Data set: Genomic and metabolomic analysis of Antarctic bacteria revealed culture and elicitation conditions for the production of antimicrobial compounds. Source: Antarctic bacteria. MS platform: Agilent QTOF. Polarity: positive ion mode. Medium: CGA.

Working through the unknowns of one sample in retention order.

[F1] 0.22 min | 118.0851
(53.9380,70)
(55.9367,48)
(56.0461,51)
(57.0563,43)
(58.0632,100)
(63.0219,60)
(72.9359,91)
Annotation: Neutral losses: C2H4O2 to 58.0632. Ion formula probably C5H12NO2+. Much of the strong signal is not assigned to this ion.

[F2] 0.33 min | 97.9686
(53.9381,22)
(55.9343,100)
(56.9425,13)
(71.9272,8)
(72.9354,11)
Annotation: Reads as inorganic or metal-containing ion. Confidence 0.80.

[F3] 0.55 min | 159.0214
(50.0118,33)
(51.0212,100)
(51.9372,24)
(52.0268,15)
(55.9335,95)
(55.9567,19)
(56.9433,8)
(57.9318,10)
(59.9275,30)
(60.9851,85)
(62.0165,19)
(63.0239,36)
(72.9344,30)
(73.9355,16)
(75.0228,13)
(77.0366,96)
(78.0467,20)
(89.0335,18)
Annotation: Reads as inorganic or metal-containing ion. Confidence 0.80.
